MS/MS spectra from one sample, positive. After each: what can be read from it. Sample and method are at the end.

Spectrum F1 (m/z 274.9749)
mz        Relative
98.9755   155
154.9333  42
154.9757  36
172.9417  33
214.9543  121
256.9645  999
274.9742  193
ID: Reads as inorganic or metal-containing ion. (p = 0.80). tR 1191 s.

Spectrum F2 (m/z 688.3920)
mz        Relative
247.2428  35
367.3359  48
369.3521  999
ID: Ranked ion formulas (unconfirmed): C34H58NO13+ (91% of fragment height). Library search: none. tR 640 s.

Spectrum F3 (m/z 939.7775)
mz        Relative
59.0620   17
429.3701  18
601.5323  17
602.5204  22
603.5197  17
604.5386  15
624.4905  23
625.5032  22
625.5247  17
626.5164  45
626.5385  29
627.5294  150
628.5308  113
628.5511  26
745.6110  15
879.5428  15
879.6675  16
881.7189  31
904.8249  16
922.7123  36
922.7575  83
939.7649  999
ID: Precursor loses NH3 to 922.7575. No formula scored well. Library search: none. tR 585 s.

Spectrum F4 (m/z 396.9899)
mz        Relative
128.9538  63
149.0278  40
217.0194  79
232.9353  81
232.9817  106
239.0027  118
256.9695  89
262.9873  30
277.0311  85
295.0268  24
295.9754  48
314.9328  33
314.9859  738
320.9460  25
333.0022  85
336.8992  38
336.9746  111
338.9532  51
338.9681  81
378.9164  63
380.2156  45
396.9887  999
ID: Reads as inorganic or metal-containing ion. This scan alone may not settle the call. (p = 0.69). tR 944 s.

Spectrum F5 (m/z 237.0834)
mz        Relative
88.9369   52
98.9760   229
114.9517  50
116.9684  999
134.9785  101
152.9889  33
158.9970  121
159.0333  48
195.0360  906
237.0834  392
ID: Probably not a sample metabolite as such: calcium adduct ion, CaC8H21O3S+. (p = 0.93). tR 1190 s.

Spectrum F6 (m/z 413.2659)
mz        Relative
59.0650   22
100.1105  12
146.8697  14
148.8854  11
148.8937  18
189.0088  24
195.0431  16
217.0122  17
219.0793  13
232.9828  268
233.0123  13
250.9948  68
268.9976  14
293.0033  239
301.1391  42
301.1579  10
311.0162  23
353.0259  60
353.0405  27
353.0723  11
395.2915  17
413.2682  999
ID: Tentative composition C24H38NaO4+. tR 583 s.

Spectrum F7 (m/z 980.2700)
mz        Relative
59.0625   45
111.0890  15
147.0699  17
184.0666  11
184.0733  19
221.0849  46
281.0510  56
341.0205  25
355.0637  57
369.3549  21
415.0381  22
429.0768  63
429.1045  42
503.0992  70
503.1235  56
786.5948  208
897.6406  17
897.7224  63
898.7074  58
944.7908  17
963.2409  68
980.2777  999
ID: Reads as siloxane background ion. This scan alone may not settle the call. (p = 0.91). tR 586 s.

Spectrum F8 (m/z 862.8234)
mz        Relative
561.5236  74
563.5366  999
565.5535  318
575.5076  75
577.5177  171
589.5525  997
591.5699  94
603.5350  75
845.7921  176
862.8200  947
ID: Tentative composition C55H108NO5+. This ion alone may not settle the call. tR 664 s.

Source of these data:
Sample origin: Homo sapiens
Method: positive mode QTOF
Material: fasted plasma
Clinical group: healthy control
Data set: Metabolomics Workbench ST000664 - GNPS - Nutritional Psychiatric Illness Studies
